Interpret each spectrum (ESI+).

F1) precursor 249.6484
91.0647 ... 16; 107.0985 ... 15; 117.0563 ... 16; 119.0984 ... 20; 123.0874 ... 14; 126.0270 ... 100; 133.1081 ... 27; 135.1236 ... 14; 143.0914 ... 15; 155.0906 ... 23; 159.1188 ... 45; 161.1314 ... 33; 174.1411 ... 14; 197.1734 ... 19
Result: No confident formula. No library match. RT 4.4 min.

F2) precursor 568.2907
126.0350 ... 14 <C4H9NNaS+>; 178.0183 ... 100; 249.1607 ... 14; 295.1476 ... 21; 319.2578 ... 15; 395.2547 ... 23; 413.2671 ... 47; 514.2587 ... 24; 515.2621 ... 29 <C24H44NaO8S+>; 532.2712 ... 31; 533.2585 ... 18; 550.2784 ... 36 <C27H45NNaO7S+>; 552.2115 ... 14; 568.2836 ... 20
Result: The ion is C27H47NNaO8S+. Class: Steroids and steroid derivatives. RT 4.7 min.

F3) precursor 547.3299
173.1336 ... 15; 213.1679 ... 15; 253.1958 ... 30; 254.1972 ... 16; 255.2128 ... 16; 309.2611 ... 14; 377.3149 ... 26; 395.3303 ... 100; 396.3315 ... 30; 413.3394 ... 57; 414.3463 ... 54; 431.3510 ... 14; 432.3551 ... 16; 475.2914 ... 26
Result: Ion formula probably C28H51O8S+. This ion alone may not settle the call. RT 5.5 min.

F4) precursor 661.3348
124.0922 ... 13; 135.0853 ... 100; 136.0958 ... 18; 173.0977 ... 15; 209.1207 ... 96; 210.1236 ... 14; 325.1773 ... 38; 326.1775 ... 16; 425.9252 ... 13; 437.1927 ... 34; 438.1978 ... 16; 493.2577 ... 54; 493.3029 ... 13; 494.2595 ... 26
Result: Ion formula probably C39H49O9+. This scan alone may not settle the call. RT 6.2 min.

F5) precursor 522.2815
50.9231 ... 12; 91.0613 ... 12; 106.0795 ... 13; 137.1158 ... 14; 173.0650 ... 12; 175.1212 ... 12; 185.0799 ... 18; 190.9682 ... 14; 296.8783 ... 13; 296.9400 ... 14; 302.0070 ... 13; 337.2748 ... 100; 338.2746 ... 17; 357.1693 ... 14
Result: Ion C24H45NO9P+, likely [M+H]+ of C24H44NO9P; structure open. RT 6.4 min.

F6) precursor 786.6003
86.1082 ... 12; 122.8931 ... 14; 136.0914 ... 12; 146.8152 ... 16; 184.0763 ... 100 <C12H10NO+>; 343.2243 ... 16 <C15H36O6P+>; 343.3164 ... 14; 473.2638 ... 11 <C24H42O7P+>; 519.1166 ... 11; 596.1625 ... 12; 603.5371 ... 19; 630.4819 ... 12 <C35H69NO6P+>; 783.5555 ... 16; 786.6083 ... 27 <C44H85NO8P+ (precursor)>
Result: Ion formula probably C44H85NO8P+. RT 7.1 min.

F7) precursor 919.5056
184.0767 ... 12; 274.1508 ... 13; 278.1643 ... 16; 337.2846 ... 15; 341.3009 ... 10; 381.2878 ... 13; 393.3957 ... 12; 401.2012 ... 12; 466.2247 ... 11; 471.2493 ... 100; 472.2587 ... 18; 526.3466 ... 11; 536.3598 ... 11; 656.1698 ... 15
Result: Ion formula probably C44H82NaO14P2+. This ion alone may not settle the call. RT 7.3 min.

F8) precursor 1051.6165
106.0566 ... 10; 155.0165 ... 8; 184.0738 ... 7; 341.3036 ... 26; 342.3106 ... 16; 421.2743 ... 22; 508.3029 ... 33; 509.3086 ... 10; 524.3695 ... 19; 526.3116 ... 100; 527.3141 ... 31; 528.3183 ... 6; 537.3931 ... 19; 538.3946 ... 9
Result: Ion formula probably C48H97N2O18P2+. Some main peaks are unassigned, so the spectrum may be mixed. RT 7.3 min.

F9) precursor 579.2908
84.9592 ... 12; 86.1081 ... 9; 184.0709 ... 14; 185.0701 ... 8; 207.1495 ... 10; 222.0742 ... 10; 301.1416 ... 100; 320.1518 ... 10; 320.2301 ... 9; 323.2251 ... 10; 341.2977 ... 10; 359.1704 ... 9 <C17H27O8+>; 405.2183 ... 9; 515.2958 ... 10
Result: Ion formula probably C32H44NaO8+. This scan alone may not settle the call. RT 7.5 min.

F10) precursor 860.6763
169.1288 ... 6; 177.1844 ... 7; 223.1571 ... 7; 346.2697 ... 10; 405.2045 ... 6 <C26H29O4+>; 408.1348 ... 7; 477.3988 ... 7; 483.3021 ... 8; 537.3939 ... 100 <C35H53O4+>; 537.4885 ... 9 <C34H65O4+>; 538.3259 ... 8; 538.3958 ... 25; 539.3954 ... 14 <C34H53NO4+•>; 565.9253 ... 7
Result: Ion formula probably C55H90NO6+. RT 7.6 min.

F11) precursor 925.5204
155.0118 ... 9; 234.9765 ... 9 <C3H9O8P2+>; 302.8335 ... 8; 337.2737 ... 100 <C21H37O3+>; 338.2787 ... 23; 391.2497 ... 9 <C23H35O5+>; 410.2337 ... 10; 473.2816 ... 8; 537.4027 ... 10 <C28H57O9+>; 620.2369 ... 9; 790.0349 ... 9; 922.0095 ... 33; 923.0116 ... 15; 924.0089 ... 12
Result: [M+H]+ of C45H82O15P2; a weak lead is CCCCCC=CCC=CCCCCCCCC(=O)OCC(O)COP(=O)(O)OCC(O)COP(=O)(O)OCC(O)COC(=O)CCCCCCCC=CCC=CCCCCC or something close to it. RT 7.7 min.
Chance of each structure for C45H82O15P2 [M+H]+: CCCCCC=CCC=CCCCCCCCC(=O)OCC(O)COP(=O)(O)OCC(O)COP(=O)(O)OCC(O)COC(=O)CCCCCCCC=CCC=CCCCCC 0.43; DLCL 36:4, CCCCCC=CC=CCCCCCCCCC(=O)OCC(O)COP(=O)(O)OCC(O)COP(=O)(O)OCC(O)COC(=O)CCCCCCCCC=CC=CCCCCC 0.05; something else 0.52

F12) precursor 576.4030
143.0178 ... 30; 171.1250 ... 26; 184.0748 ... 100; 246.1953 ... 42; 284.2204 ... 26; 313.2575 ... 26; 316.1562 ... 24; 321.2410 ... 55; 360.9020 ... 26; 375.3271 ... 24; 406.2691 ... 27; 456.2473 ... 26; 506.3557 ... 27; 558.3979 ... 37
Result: Ion formula probably C30H59NO7P+. This scan alone may not settle the call. RT 7.8 min.

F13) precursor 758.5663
125.0017 ... 9; 184.0759 ... 100 <C12H10NO+>; 185.0777 ... 19; 247.1160 ... 9; 248.1264 ... 11; 324.2156 ... 9 <C18H30NO4+>; 381.3489 ... 11; 399.1205 ... 9; 427.2144 ... 9; 485.3003 ... 12 <C26H46O6P+>; 486.2598 ... 9; 537.4051 ... 15 <C32H58O4P+>; 584.3728 ... 9; 655.2875 ... 9
Result: Ion C42H81NO8P+, likely [M+H]+ of C42H80NO8P; structure open. RT 7.9 min.

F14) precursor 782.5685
98.0725 ... 4; 104.1132 ... 5; 184.0763 ... 100 <C12H10NO+>; 185.0779 ... 6; 285.2737 ... 4; 401.2650 ... 49 <C18H42O7P+>; 402.2699 ... 25; 403.2743 ... 13; 405.2619 ... 4 <C24H37O5+>; 408.2462 ... 4; 444.3271 ... 4; 639.5588 ... 5; 741.2250 ... 4; 782.5626 ... 7 <C44H81NO8P+ (precursor)>
Result: Probably PC 36:4, C44H80NO8P, as [M+H]+. RT 8.1 min.

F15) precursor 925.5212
104.1154 ... 6; 142.1706 ... 6; 184.1576 ... 6; 201.0615 ... 6 <C5H13O8+>; 337.2745 ... 100 <C21H37O3+>; 337.3417 ... 7; 338.2777 ... 22; 407.2318 ... 7 <C16H41O7P2+>; 529.1197 ... 6; 533.3256 ... 7 <C27H50O8P+>; 537.3934 ... 16 <C28H58O7P+>; 538.3935 ... 6; 922.0198 ... 17; 923.0094 ... 14
Result: [M+H]+ of C45H82O15P2; a weak lead is CCCCCC=CCC=CCCCCCCCC(=O)OCC(O)COP(=O)(O)OCC(O)COP(=O)(O)OCC(O)COC(=O)CCCCCCCC=CCC=CCCCCC or something close to it. RT 8.3 min.
Chance of each structure for C45H82O15P2 [M+H]+: CCCCCC=CCC=CCCCCCCCC(=O)OCC(O)COP(=O)(O)OCC(O)COP(=O)(O)OCC(O)COC(=O)CCCCCCCC=CCC=CCCCCC 0.43; CCC=CCC=CCC=CCCCCCCCC(=O)OCC(O)COP(=O)(O)OCC(O)COP(=O)(O)OCC(O)COC(=O)CCCCCCCC=CCCCCCCCC 0.04; DLCL 36:4, CCCCCC=CC=CCCCCCCCCC(=O)OCC(O)COP(=O)(O)OCC(O)COP(=O)(O)OCC(O)COC(=O)CCCCCCCCC=CC=CCCCCC 0.04; something else 0.49

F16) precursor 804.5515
146.9851 ... 20 <C4H4O4P+>; 164.9974 ... 16; 184.0760 ... 100 <C12H10NO+>; 214.9929 ... 14; 263.2452 ... 14; 267.0224 ... 14; 283.9960 ... 16 <C10H7NO7P+>; 399.1289 ... 15; 460.2942 ... 14; 537.3946 ... 26; 599.5188 ... 15; 665.5858 ... 15 <C45H77O3+>; 747.5107 ... 15; 804.5535 ... 22 <C46H79NO8P+ (precursor)>
Result: Probably PC 38:7, C46H78NO8P, as [M+H]+. RT 9.0 min.

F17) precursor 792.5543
157.1299 ... 7; 183.2225 ... 7; 184.0761 ... 100 <C12H10NO+>; 186.0815 ... 7; 254.1844 ... 6; 537.4123 ... 7; 538.3844 ... 10 <C27H57NO7P+>; 557.3932 ... 7; 603.5343 ... 20 <C39H71O4+>; 606.5452 ... 7 <C38H72NO4+>; 607.3386 ... 7 <C33H52O8P+>; 651.5305 ... 18; 652.5394 ... 11; 653.5473 ... 8 <C43H73O4+>
Result: Ion formula probably C45H79NO8P+. RT 9.0 min.

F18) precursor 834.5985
184.0761 ... 100 <C12H10NO+>; 185.0799 ... 6; 186.0809 ... 6; 203.1832 ... 4; 511.3501 ... 4; 537.3919 ... 18; 538.3980 ... 13; 649.5143 ... 6 <C36H74O7P+>; 651.5085 ... 5 <C39H72O5P+>; 670.6211 ... 6; 775.5099 ... 5; 831.6389 ... 4; 832.5942 ... 5; 834.6055 ... 19 <C48H85NO8P+ (precursor)>
Result: Probably PC 40:6, C48H84NO8P, as [M+H]+. RT 9.1 min.

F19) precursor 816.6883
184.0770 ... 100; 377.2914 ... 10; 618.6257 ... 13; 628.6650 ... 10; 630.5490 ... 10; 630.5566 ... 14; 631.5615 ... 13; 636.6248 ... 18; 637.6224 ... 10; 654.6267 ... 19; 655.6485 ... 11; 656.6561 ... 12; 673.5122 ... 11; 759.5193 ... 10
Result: Precursor loses C6H12O6 to 636.6248. No confident formula. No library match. RT 9.4 min.

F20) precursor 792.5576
86.1043 ... 10; 113.8867 ... 11; 137.1412 ... 10; 184.0766 ... 100 <C12H10NO+>; 185.0802 ... 19; 254.1934 ... 10; 604.5313 ... 20 <C38H70NO4+>; 651.5312 ... 28; 652.5331 ... 10; 653.5354 ... 13; 654.5508 ... 12; 655.5674 ... 11 <C43H75O4+>; 788.5939 ... 12; 789.6044 ... 11
Result: Ion formula probably C45H79NO8P+. This scan alone may not settle the call. RT 9.5 min.

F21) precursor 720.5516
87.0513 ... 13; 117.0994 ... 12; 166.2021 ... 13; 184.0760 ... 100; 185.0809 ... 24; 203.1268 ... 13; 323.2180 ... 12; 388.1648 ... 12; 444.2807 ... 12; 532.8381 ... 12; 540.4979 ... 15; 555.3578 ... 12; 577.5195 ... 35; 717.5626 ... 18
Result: Ion C39H79NO8P+, likely [M+H]+ of C39H78NO8P; structure open. RT 9.9 min.

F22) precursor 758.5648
56.0136 ... 4 <C2H2NO+>; 71.1045 ... 4; 184.0761 ... 100 <C12H10NO+>; 185.0750 ... 12; 186.0773 ... 4; 192.0821 ... 4; 200.1207 ... 4; 240.1106 ... 5; 365.1928 ... 4; 422.2205 ... 4; 447.3779 ... 4; 577.3875 ... 4 <C30H58O8P+>; 757.0235 ... 4; 758.5737 ... 11 <C42H81NO8P+ (precursor)>
Result: Ion C42H81NO8P+, likely [M+H]+ of C42H80NO8P; structure open. RT 10.7 min.

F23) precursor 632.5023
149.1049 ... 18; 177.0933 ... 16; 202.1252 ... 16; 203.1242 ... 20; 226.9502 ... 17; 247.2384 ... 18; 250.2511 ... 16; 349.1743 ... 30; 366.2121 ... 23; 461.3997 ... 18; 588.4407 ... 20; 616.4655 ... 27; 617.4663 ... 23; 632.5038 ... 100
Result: The ion is C40H67NNaO3+. This ion alone may not settle the call. RT 11.2 min.

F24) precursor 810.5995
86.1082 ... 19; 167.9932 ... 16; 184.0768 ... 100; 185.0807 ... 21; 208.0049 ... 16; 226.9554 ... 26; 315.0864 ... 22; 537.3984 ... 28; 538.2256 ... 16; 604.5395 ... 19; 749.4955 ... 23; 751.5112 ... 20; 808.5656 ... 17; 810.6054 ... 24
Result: Probably PC 38:4, C46H84NO8P, as [M+H]+. RT 13.2 min.

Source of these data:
Sample origin: Mus musculus
Acquired on: maXis
Preparation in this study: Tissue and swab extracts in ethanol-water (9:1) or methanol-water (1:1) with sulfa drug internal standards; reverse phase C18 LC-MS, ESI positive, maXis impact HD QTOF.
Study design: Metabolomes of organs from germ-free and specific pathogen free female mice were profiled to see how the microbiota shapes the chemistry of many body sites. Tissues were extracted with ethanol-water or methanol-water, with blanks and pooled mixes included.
Sample metadata: health: healthy; genotype: germ free; extract: ethanol-water (9:1); method: extraction ethanol-water (9:1); C18 positive ESI; sex: female
Study: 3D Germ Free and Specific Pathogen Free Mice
Keywords: mouse
Accession: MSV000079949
